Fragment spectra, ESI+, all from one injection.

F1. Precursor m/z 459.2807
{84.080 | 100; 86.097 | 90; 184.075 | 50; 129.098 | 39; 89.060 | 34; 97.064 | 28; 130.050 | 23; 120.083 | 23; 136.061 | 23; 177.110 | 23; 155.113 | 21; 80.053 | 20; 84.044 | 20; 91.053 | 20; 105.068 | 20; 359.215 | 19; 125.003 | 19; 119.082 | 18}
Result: Small ions: 89.060 C4H9O2+, 86.097 C5H12N+, 84.080 C5H10N+. Commonly read as 89.060 (polyethylene glycol unit), 84.080 (lysine or pipecolate immonium), though other structures fit. Retention time: 139 s.

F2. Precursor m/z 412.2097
{184.073 | 100; 125.000 | 54; 86.096 | 44 [C5H12N+]; 104.106 | 27 [C5H14NO+]; 412.211 | 16 [C17H35NO8P+ precursor]; 110.070 | 14; 84.081 | 12 [C5H10N+]; 98.982 | 10 [H4O4P+]; 129.105 | 6; 98.063 | 6; 127.054 | 6 [C10H7+]; 99.056 | 5; 229.145 | 5; 134.056 | 5; 116.994 | 4; 180.092 | 4; 394.197 | 4 [C17H33NO7P+ loss of H2O]; 79.053 | 4 [C6H7+]}
Result: Tentatively the lipid LPC 9:1;O (C17H34NO8P, [M+H]+). Confidence 0.69. Retention time: 138 s.

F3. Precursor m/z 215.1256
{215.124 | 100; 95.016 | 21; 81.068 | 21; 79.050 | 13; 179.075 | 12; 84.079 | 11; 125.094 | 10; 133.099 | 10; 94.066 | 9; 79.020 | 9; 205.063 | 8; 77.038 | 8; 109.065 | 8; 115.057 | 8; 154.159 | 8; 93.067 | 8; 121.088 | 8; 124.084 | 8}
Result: Small ions: 94.066 C6H8N+, 84.079 C5H10N+. Commonly read as 84.079 (lysine or pipecolate immonium), though other structures fit. Retention time: 138 s.

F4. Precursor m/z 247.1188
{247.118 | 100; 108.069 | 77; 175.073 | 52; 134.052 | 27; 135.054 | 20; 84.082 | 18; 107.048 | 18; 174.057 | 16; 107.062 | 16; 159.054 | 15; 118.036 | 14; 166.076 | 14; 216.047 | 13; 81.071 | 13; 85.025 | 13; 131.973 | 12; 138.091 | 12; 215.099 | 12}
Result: Small ions: 84.082 C5H10N+, 81.071 C6H9+. Commonly read as 84.082 (lysine or pipecolate immonium), though other structures fit. Retention time: 137 s.

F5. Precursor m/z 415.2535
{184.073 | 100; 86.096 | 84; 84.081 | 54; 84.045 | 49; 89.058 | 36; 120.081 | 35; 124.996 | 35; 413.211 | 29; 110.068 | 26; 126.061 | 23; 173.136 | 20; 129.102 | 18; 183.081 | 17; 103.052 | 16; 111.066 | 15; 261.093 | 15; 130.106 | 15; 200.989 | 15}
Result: Small ions: 120.081 C8H10N+, 89.058 C4H9O2+, 86.096 C5H12N+, 84.081 C5H10N+, 84.045 C4H6NO+. Commonly read as 120.081 (phenylalanine immonium), 89.058 (polyethylene glycol unit), 84.081 (lysine or pipecolate immonium), though other structures fit. Retention time: 137 s.

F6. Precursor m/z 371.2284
{84.079 | 100 [C5H10N+]; 229.141 | 73; 86.096 | 60 [C5H12N+]; 120.080 | 52 [C8H10N+]; 110.072 | 49; 369.155 | 44; 84.045 | 41 [C4H6NO+]; 139.073 | 40 [C3H11N2O4+]; 98.983 | 28; 242.146 | 28; 95.051 | 27 [C6H7O+]; 121.069 | 26; 123.079 | 26 [C8H11O+]; 169.079 | 26; 118.064 | 26 [C8H8N+]; 213.113 | 25 [C11H17O4+]; 133.034 | 25; 371.224 | 25 [C17H31N4O5+ precursor]}
Result: Best ion formula, uncertain: C17H31N4O5+. The call may need more than this one scan. Confidence 0.64. Retention time: 137 s.

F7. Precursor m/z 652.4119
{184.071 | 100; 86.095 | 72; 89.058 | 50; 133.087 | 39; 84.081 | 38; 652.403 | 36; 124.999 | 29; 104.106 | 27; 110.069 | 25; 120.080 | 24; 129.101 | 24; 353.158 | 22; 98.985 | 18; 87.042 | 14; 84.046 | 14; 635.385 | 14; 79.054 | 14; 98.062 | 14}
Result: Precursor loses NH3 to 635.385. Small ions: 104.106 C5H14NO+, 89.058 C4H9O2+, 87.042 C4H7O2+, 86.095 C5H12N+, 84.081 C5H10N+, 84.046 C4H6NO+. Commonly read as 104.106 (choline), 89.058 (polyethylene glycol unit), 84.081 (lysine or pipecolate immonium), though other structures fit. Retention time: 139 s.

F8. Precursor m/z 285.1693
{123.080 | 100 [C8H11O+]; 97.065 | 51 [C6H9O+]; 85.027 | 39 [C4H5O2+]; 81.070 | 35 [C6H9+]; 101.058 | 32 [C5H9O2+]; 107.084 | 31 [C8H11+]; 95.084 | 30 [C7H11+]; 93.067 | 28; 187.113 | 28 [C13H15O+ loss of C2H10O4]; 121.065 | 26 [C8H9O+]; 109.064 | 24 [C7H9O+]; 121.100 | 24 [C9H13+]; 83.086 | 22 [C6H11+]; 79.054 | 20 [C6H7+]; 147.077 | 19; 119.083 | 18; 105.068 | 18; 83.049 | 17 [C5H7O+]}
Result: Composition C15H25O5+; not identified further. A better scan would help confirm this. Confidence 0.96. Retention time: 142 s.

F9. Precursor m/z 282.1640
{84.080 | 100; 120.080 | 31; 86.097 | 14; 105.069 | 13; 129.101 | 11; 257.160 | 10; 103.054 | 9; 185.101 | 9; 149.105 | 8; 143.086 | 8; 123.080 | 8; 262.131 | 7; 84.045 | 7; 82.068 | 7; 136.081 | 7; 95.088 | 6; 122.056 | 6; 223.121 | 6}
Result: Small ions: 86.097 C5H12N+, 84.080 C5H10N+, 84.045 C4H6NO+. Commonly read as 84.080 (lysine or pipecolate immonium), though other structures fit. Ranked ion formulas (unconfirmed): C14H24N3OS+, score 0.20. Retention time: 136 s.

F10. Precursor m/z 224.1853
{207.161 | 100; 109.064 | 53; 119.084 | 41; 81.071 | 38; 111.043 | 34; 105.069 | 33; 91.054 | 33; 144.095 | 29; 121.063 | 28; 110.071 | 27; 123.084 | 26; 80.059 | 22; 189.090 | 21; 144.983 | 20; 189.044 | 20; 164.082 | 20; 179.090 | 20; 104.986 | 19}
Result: Best ion formula, uncertain: C10H26NO4+. The call may need more than this one scan. Some main peaks are unassigned, so the spectrum may be mixed. Retention time: 142 s.

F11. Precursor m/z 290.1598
{123.078 | 100 [C8H11O+]; 79.055 | 50 [C6H7+]; 137.044 | 45 [C4H9O5+]; 169.087 | 42 [C9H13O3+]; 84.079 | 39 [C5H10N+]; 97.064 | 36 [C6H9O+]; 93.071 | 35 [C7H9+]; 81.069 | 34 [C6H9+]; 91.055 | 33 [C7H7+]; 128.064 | 29; 111.045 | 28 [C6H7O2+]; 110.068 | 28; 109.064 | 27 [C7H9O+]; 203.120 | 26; 119.087 | 22; 107.047 | 22; 101.057 | 21; 237.109 | 21 [C13H17O4+ loss of 2 H2O + NH3]}
Result: Best ion formula, uncertain: C13H24NO6+. A better scan would help confirm this. Confidence 0.79. Retention time: 141 s.

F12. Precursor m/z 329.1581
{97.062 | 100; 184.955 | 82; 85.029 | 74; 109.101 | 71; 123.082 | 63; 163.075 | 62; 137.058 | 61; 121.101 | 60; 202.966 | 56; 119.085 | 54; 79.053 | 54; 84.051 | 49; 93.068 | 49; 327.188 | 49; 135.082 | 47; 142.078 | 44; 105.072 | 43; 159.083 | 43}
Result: Best ion formula, uncertain: C16H25O7+. A better scan would help confirm this. Some main peaks are unassigned, so the spectrum may be mixed. Retention time: 144 s.

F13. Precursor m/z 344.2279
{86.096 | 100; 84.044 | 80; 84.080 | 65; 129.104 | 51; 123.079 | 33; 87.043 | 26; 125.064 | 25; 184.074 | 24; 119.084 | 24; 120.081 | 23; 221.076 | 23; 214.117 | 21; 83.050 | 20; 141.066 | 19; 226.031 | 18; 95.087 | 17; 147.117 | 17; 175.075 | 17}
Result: Small ions: 87.043 C4H7O2+, 86.096 C5H12N+, 84.080 C5H10N+. Commonly read as 84.080 (lysine or pipecolate immonium), though other structures fit. Retention time: 137 s.

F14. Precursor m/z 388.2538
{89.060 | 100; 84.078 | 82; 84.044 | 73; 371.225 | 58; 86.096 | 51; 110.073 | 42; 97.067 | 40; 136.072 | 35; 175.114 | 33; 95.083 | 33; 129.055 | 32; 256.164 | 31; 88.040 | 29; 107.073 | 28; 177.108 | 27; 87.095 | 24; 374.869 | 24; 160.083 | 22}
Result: Precursor loses NH3 to 371.225. Small ions: 89.060 C4H9O2+, 88.040 C3H6NO2+, 86.096 C5H12N+. Commonly read as 89.060 (polyethylene glycol unit), 86.096 (leucine or isoleucine immonium), though other structures fit. Retention time: 136 s.

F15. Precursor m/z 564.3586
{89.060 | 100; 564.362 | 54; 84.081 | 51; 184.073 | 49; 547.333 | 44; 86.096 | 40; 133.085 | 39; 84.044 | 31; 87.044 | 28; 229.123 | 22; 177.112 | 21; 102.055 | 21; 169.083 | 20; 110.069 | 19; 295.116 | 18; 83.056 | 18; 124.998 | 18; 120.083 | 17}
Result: Precursor loses NH3 to 547.333. Small ions: 102.055 C4H8NO2+, 89.060 C4H9O2+, 87.044 C4H7O2+, 86.096 C5H12N+, 84.081 C5H10N+. Commonly read as 89.060 (polyethylene glycol unit), 84.081 (lysine or pipecolate immonium), though other structures fit. Ranked ion formulas (unconfirmed): C28H51N3NaO7+, score 0.18. Retention time: 138 s.

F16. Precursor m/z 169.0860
{123.079 | 100 [C8H11O+ loss of CH2O2]; 81.069 | 67 [C6H9+ loss of C3H4O3]; 109.029 | 33 [C6H5O2+ loss of C3H8O]; 79.054 | 31 [C6H7+ loss of C3H6O3]; 111.044 | 28 [C6H7O2+ loss of C3H6O]; 106.065 | 25; 125.060 | 23 [C7H9O2+ loss of C2H4O]; 109.060 | 23; 99.080 | 20 [C6H11O+ loss of C3H2O2]; 112.087 | 17; 103.050 | 16; 112.071 | 16; 154.077 | 16; 95.048 | 15 [C6H7O+ loss of C3H6O2]; 105.032 | 14 [C7H5O+ loss of C2H8O2]; 91.054 | 13 [C7H7+ loss of C2H6O3]; 106.010 | 13; 151.111 | 12}
Result: C9H13O3+; most likely C9H12O3 as [M+H]+. No structure assigned. Confidence 0.81. Retention time: 139 s.

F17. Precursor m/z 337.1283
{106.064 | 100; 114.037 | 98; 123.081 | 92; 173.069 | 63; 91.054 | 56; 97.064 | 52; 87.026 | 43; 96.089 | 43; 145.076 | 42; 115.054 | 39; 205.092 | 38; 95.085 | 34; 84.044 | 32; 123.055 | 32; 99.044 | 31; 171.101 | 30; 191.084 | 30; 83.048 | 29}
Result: Small ions: 115.054 C9H7+. Retention time: 141 s.

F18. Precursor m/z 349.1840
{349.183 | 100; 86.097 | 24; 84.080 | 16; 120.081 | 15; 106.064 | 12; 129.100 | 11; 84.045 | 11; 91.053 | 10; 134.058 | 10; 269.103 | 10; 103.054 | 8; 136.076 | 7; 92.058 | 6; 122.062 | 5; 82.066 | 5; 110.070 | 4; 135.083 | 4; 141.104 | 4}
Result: Small ions: 86.097 C5H12N+, 84.080 C5H10N+, 84.045 C4H6NO+, 82.066 C5H8N+. Commonly read as 86.097 (leucine or isoleucine immonium), 84.080 (lysine or pipecolate immonium), 84.045 (glutamate or glutamine fragment), though other structures fit. Retention time: 135 s.

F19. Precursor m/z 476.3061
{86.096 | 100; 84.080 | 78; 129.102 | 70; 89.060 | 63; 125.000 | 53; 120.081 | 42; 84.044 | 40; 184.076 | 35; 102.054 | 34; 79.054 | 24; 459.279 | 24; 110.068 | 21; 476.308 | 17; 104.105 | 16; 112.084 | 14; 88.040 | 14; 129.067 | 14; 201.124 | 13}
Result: Precursor loses NH3 to 459.279. Small ions: 120.081 C8H10N+, 104.105 C5H14NO+, 102.054 C4H8NO2+, 89.060 C4H9O2+, 88.040 C3H6NO2+, 86.096 C5H12N+, 84.080 C5H10N+. Commonly read as 120.081 (phenylalanine immonium), 104.105 (choline), 89.060 (polyethylene glycol unit), though other structures fit. Retention time: 138 s.

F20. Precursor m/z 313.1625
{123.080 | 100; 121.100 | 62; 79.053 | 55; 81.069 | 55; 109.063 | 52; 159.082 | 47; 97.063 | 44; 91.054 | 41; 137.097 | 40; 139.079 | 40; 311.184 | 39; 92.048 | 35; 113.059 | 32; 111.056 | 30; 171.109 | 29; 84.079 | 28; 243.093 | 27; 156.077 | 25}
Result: Small ions: 111.056 C5H7N2O+. Retention time: 144 s.

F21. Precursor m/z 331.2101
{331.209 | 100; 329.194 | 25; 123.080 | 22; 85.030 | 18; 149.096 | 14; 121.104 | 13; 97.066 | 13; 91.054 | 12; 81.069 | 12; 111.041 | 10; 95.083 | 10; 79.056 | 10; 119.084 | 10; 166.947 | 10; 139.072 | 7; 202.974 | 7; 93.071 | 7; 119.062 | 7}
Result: Small ions: 97.066 C6H9O+, 93.071 C7H9+, 85.030 C4H5O2+, 79.056 C6H7+. Retention time: 145 s.

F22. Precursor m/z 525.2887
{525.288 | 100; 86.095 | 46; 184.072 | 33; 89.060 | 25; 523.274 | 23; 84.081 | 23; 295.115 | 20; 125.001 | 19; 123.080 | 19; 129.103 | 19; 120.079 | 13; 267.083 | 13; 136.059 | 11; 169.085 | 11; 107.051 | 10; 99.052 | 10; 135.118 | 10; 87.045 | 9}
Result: Small ions: 135.118 C10H15+, 89.060 C4H9O2+, 87.045 C4H7O2+, 86.095 C5H12N+, 84.081 C5H10N+. Commonly read as 89.060 (polyethylene glycol unit), 84.081 (lysine or pipecolate immonium), though other structures fit. Retention time: 140 s.

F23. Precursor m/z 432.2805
{86.097 | 100; 84.080 | 66; 91.053 | 45 [C7H7+]; 415.254 | 39 [C18H39O10+ loss of NH3]; 89.059 | 29 [C4H9O2+]; 101.072 | 25; 432.280 | 25 [C18H42NO10+ precursor]; 136.062 | 20; 87.044 | 20 [C4H7O2+]; 184.076 | 18; 120.079 | 16; 263.140 | 16; 102.056 | 15; 133.087 | 14 [C6H13O3+]; 215.126 | 13 [C11H19O4+]; 119.051 | 13; 131.086 | 13 [C10H11+]; 169.101 | 11 [C13H13+]}
Result: Best ion formula, uncertain: C18H42NO10+. The call may need more than this one scan. Confidence 0.63. Retention time: 138 s.

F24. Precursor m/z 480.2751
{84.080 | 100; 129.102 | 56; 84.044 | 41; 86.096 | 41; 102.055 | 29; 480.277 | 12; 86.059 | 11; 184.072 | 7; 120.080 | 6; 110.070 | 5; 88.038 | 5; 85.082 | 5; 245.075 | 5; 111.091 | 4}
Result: Small ions: 102.055 C4H8NO2+, 88.038 C3H6NO2+, 86.096 C5H12N+, 86.059 C4H8NO+, 84.080 C5H10N+. Commonly read as 84.080 (lysine or pipecolate immonium), though other structures fit. Retention time: 136 s.

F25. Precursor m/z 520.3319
{86.097 | 100; 89.060 | 74 [C4H9O2+]; 84.081 | 70; 503.304 | 67 [C22H47O12+ loss of NH3]; 110.071 | 54; 520.334 | 53 [C22H50NO12+ precursor]; 129.102 | 47; 120.080 | 46; 136.074 | 39; 133.086 | 27 [C6H13O3+]; 184.076 | 26; 177.111 | 23 [C8H17O4+]; 84.045 | 22; 87.043 | 20 [C4H7O2+]; 116.068 | 18; 130.083 | 16; 215.124 | 15; 216.138 | 15 [C14H18NO+]}
Result: Best ion formula, uncertain: C22H50NO12+. Confidence 0.58. Retention time: 138 s.

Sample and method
Species: Mus musculus
Acquired on: maXis
Material: heart tissue
Health: uninfected control
Dataset: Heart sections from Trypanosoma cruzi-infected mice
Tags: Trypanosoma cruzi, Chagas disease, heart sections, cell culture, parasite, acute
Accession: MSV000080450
